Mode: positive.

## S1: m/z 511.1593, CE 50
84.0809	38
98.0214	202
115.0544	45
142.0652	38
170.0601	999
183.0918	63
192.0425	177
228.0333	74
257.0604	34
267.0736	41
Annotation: C26H24N4NaO6+; most likely C13H12N2O3 as [2M+Na]+. No structure assigned. Another ion of the same compound would help confirm this. (p = 0.87).
Annotated peaks: 98.0214 C2H5NNaO2+; 115.0544 C9H7+; 170.0601 C11H8NO+; 183.0918 C12H11N2+; 192.0425 C11H7NNaO+

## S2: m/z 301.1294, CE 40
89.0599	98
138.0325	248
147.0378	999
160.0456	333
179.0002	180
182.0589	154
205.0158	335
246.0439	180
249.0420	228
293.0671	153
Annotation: Probably not a sample metabolite as such: iron adduct ion, FeC9H26N4O2Na+. A better scan would help confirm this. (p = 0.74).

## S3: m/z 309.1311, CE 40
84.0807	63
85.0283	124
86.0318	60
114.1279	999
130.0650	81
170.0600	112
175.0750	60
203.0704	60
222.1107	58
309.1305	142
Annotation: Low-mass fragments fit 130.0650 C9H8N+, 114.1279 C7H16N+, 85.0283 C4H5O2+, 84.0807 C5H10N+. No confident formula. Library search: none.

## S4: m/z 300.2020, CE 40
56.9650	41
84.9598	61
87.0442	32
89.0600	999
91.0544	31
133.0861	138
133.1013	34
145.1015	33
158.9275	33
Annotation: [M+NH4]+ of C12H26O7, probably Hexaethylene glycol, OCCOCCOCCOCCOCCOCCO. Class: Organooxygen compounds. (p = 0.86).
Ranked candidates for C12H26O7 [M+NH4]+: Hexaethylene glycol, OCCOCCOCCOCCOCCOCCO (86%); none of these (14%)
Annotated peaks: 89.0600 C4H9O2+ (*CCOCCO); 133.0861 C6H13O3+ (*CCOCCOCCO)

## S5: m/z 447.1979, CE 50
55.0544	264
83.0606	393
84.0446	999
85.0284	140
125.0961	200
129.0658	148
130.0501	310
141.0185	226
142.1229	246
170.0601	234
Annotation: Tentative composition C19H31N2O10+. Class: Carboxylic acids and derivatives. (p = 0.85).
Annotated peaks: 55.0544 C4H7+; 83.0606 C4H7N2+; 84.0446 C4H6NO+; 85.0284 C4H5O2+; 125.0961 C8H13O+; 129.0658 C5H9N2O2+; 130.0501 C5H8NO3+; 141.0185 C6H5O4+; 142.1229 C8H16NO+; 170.0601 C11H8NO+

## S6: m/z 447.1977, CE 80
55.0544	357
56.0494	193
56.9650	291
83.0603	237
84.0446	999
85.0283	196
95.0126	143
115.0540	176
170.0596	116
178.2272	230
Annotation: Ion formula C19H31N2O10+; adduct and structure open. Class: Carboxylic acids and derivatives. A better scan would help confirm this. (p = 0.97).
Annotated peaks: 55.0544 C4H7+; 56.0494 C3H6N+; 83.0603 C4H7N2+; 84.0446 C4H6NO+; 85.0283 C4H5O2+; 95.0126 C5H3O2+; 115.0540 C9H7+; 170.0596 C11H8NO+

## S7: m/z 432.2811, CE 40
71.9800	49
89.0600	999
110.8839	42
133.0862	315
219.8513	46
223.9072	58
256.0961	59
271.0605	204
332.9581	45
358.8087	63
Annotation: Tentative composition C18H42NO10+. (p = 0.78).
Annotated peaks: 89.0600 C4H9O2+; 133.0862 C6H13O3+

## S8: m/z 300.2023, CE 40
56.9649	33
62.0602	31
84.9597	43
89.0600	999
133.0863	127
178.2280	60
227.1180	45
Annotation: [M+NH4]+ of C12H26O7, probably Hexaethylene glycol, OCCOCCOCCOCCOCCOCCO. (p = 0.84).
Ranked candidates for C12H26O7 [M+NH4]+: Hexaethylene glycol, OCCOCCOCCOCCOCCOCCO (84%); none of these (16%)
Annotated peaks: 89.0600 C4H9O2+ (*CCOCCO); 133.0863 C6H13O3+ (*CCOCCOCCO)

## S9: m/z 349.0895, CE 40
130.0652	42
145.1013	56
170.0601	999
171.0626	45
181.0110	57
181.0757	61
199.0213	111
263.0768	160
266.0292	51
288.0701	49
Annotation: Low-mass fragments fit 145.1013 C11H13+. No confident formula. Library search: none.

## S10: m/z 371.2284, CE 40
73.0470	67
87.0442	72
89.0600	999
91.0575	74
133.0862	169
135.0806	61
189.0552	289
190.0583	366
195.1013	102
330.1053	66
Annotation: Tentative composition C16H35O9+. A better scan would help confirm this. (p = 0.76).
Annotated peaks: 87.0442 C4H7O2+; 89.0600 C4H9O2+; 133.0862 C6H13O3+; 135.0806 C9H11O+; 195.1013 C11H15O3+

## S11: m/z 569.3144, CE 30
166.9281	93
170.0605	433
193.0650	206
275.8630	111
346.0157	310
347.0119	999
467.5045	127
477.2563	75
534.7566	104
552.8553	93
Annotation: Tentative composition C24H50NaO13+. Another ion of the same compound would help confirm this. Much of the strong signal is not assigned to this ion.

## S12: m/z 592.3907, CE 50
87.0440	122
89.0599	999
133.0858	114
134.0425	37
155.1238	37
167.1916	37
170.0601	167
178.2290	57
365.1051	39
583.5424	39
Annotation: Low-mass fragments fit 133.0858 C6H13O3+, 89.0599 C4H9O2+, 87.0440 C4H7O2+. Possible markers: 89.0599 (polyethylene glycol unit). No confident formula. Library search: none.

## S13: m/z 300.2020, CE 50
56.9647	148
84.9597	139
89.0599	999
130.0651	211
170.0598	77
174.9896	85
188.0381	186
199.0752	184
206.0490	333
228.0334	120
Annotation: Ion formula C12H30NO7+; adduct and structure open. Class: Organooxygen compounds. A better scan would help confirm this. (p = 0.98).
Annotated peaks: 89.0599 C4H9O2+

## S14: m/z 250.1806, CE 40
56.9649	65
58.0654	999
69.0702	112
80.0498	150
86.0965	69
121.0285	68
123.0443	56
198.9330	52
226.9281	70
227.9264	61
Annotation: C15H24NO2+; most likely C15H23NO2 as [M+H]+. No structure assigned. (p = 0.88).
Ranked candidates for C15H23NO2 [M+H]+: N,O-Desmethyltramadol, CN(C)CC1CCCCC1(O)c1cccc(O)c1 (41%); COc1cccc(C2(O)CCCC2CN(C)C)c1 (3%); none of these (56%)
Annotated peaks: 58.0654 C3H8N+; 69.0702 C5H9+; 80.0498 C5H6N+; 86.0965 C5H12N+; 121.0285 C7H5O2+; 123.0443 C7H7O2+

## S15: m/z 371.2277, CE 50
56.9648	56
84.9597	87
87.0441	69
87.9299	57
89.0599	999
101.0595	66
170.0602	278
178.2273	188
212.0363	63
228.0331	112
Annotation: [M+H]+ of C16H34O9, probably Octaethylene glycol, OCCOCCOCCOCCOCCOCCOCCOCCO. Class: Organooxygen compounds. A better scan would help confirm this. (p = 0.75).
Ranked candidates for C16H34O9 [M+H]+: Octaethylene glycol, OCCOCCOCCOCCOCCOCCOCCOCCO (75%); none of these (25%)
Annotated peaks: 87.0441 C4H7O2+; 89.0599 C4H9O2+ (*CCOCCO); 101.0595 C5H9O2+

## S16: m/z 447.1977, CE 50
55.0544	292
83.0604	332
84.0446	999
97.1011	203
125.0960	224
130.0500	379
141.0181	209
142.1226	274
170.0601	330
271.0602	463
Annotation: Tentative composition C19H31N2O10+. Class: Carboxylic acids and derivatives. (p = 0.85).
Annotated peaks: 55.0544 C4H7+; 83.0604 C4H7N2+; 84.0446 C4H6NO+; 97.1011 C7H13+; 125.0960 C8H13O+; 130.0500 C5H8NO3+; 141.0181 C6H5O4+; 142.1226 C8H16NO+; 170.0601 C11H8NO+

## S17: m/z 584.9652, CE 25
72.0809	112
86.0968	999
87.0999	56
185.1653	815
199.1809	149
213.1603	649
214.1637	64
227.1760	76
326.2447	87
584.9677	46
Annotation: Low-mass fragments fit 86.0968 C5H12N+, 72.0809 C4H10N+. Possible markers: 86.0968 (leucine or isoleucine immonium). No confident formula. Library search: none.

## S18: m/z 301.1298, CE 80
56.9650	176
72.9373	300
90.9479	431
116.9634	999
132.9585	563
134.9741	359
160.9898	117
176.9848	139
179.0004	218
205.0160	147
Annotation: Probably not a sample metabolite as such: iron adduct ion, FeC9H26N4O2Na+. (p = 0.76).

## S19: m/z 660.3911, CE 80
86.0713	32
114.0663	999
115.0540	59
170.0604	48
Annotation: Low-mass fragments fit 115.0540 C9H7+, 114.0663 C4H8N3O+. No confident formula. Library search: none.

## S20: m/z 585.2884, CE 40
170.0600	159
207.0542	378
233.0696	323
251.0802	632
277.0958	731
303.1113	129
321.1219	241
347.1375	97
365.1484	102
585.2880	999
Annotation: Tentative composition C24H50KO13+. Another ion of the same compound would help confirm this. Much of the strong signal is not assigned to this ion.

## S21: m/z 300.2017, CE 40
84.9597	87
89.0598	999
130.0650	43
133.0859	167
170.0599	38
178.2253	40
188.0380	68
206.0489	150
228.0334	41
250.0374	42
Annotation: [M+NH4]+ of C12H26O7; probably Hexaethylene glycol, OCCOCCOCCOCCOCCOCCO or a near isomer. Class: Organooxygen compounds. A better scan would help confirm this. (p = 0.89).
Ranked candidates for C12H26O7 [M+NH4]+: Hexaethylene glycol, OCCOCCOCCOCCOCCOCCO (36%); none of these (64%)
Annotated peaks: 89.0598 C4H9O2+; 133.0859 C6H13O3+

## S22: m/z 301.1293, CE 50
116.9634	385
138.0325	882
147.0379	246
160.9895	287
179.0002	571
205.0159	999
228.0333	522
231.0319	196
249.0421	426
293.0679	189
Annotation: Probably not a sample metabolite as such: iron adduct ion, FeC9H26N4O2Na+. A better scan would help confirm this. (p = 0.74).

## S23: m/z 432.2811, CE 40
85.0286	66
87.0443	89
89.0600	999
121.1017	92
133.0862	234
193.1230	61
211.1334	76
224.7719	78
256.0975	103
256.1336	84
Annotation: [M+NH4]+ of C18H38O10, probably Nonaethylene glycol, OCCOCCOCCOCCOCCOCCOCCOCCOCCO. (p = 0.73).
Ranked candidates for C18H38O10 [M+NH4]+: Nonaethylene glycol, OCCOCCOCCOCCOCCOCCOCCOCCOCCO (73%); none of these (27%)
Annotated peaks: 85.0286 C4H5O2+; 87.0443 C4H7O2+; 89.0600 C4H9O2+ (*CCOCCO); 121.1017 C9H13+; 133.0862 C6H13O3+ (*CCOCCOCCO); 193.1230 C12H17O2+; 211.1334 C12H19O3+

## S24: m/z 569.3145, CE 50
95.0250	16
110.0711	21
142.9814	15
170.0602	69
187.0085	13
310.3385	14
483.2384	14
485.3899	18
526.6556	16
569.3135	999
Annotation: Tentative composition C24H50NaO13+. Another ion of the same compound would help confirm this.

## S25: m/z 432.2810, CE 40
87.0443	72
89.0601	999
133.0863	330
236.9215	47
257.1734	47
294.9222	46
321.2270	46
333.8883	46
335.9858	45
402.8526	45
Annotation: Tentative composition C18H42NO10+. A better scan would help confirm this. (p = 0.77).
Annotated peaks: 87.0443 C4H7O2+; 89.0601 C4H9O2+; 133.0863 C6H13O3+; 321.2270 C16H33O6+

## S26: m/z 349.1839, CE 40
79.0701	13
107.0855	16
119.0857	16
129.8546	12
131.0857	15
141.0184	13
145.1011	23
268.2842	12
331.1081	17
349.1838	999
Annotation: Tentative composition C14H30NaO8+. Another ion of the same compound would help confirm this.

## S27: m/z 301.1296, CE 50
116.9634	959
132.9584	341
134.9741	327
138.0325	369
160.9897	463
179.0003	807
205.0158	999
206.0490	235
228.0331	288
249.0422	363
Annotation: Probably not a sample metabolite as such: iron adduct ion, FeC9H26N4O2Na+. A better scan would help confirm this. (p = 0.74).

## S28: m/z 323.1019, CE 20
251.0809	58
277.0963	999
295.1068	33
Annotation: Precursor loses CH2O2 to 277.0963. Formula candidates: C10H19N4O6S+, score 0.49. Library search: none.

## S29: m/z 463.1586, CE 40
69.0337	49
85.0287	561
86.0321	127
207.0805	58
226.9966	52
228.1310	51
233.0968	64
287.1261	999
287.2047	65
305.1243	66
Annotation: C21H28NaO10+; most likely C21H28O10 as [M+Na]+. No structure assigned. (p = 0.89).
Annotated peaks: 69.0337 C4H5O+; 85.0287 C4H5O2+; 207.0805 C15H11O+; 233.0968 C17H13O+; 287.1261 C15H20NaO4+; 305.1243 C13H21O8+

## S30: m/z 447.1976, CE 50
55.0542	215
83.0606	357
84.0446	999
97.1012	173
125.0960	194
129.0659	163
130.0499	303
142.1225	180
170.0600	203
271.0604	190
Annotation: Tentative composition C19H31N2O10+. (p = 0.85).
Annotated peaks: 55.0542 C4H7+; 83.0606 C4H7N2+; 84.0446 C4H6NO+; 97.1012 C7H13+; 125.0960 C8H13O+; 129.0659 C5H9N2O2+; 130.0499 C5H8NO3+; 142.1225 C8H16NO+; 170.0600 C11H8NO+

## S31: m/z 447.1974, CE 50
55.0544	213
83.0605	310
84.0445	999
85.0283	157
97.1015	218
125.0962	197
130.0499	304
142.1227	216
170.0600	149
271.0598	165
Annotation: Tentative composition C19H31N2O10+. Class: Carboxylic acids and derivatives. (p = 0.85).
Annotated peaks: 55.0544 C4H7+; 83.0605 C4H7N2+; 84.0445 C4H6NO+; 85.0283 C4H5O2+; 97.1015 C7H13+; 125.0962 C8H13O+; 130.0499 C5H8NO3+; 142.1227 C8H16NO+; 170.0600 C11H8NO+

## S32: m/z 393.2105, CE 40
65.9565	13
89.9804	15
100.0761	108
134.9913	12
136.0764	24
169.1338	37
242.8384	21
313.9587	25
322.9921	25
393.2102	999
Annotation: Tentative composition C16H34NaO9+. Another ion of the same compound would help confirm this.

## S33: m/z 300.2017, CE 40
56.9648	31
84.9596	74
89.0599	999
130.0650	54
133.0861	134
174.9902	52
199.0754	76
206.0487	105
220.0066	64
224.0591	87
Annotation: [M+NH4]+ of C12H26O7; probably Hexaethylene glycol, OCCOCCOCCOCCOCCOCCO or a near isomer. Class: Organooxygen compounds. A better scan would help confirm this. (p = 0.89).
Ranked candidates for C12H26O7 [M+NH4]+: Hexaethylene glycol, OCCOCCOCCOCCOCCOCCO (36%); none of these (64%)
Annotated peaks: 89.0599 C4H9O2+; 133.0861 C6H13O3+

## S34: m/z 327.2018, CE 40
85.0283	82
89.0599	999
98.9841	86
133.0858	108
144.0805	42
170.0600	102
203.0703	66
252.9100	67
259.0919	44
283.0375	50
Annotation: [M+H]+ of C14H30O8, probably heptaethylene glycol, OCCOCCOCCOCCOCCOCCOCCO. Class: Organooxygen compounds. (p = 0.77).
Ranked candidates for C14H30O8 [M+H]+: heptaethylene glycol, OCCOCCOCCOCCOCCOCCOCCO (77%); none of these (23%)
Annotated peaks: 85.0283 C4H5O2+; 89.0599 C4H9O2+ (*CCOCCO); 133.0858 C6H13O3+ (*CCOCCOCCO)

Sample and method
Source given for the study: Homo sapiens
Study: Recurrent unidentified spectra of human urine (consensus spectra)
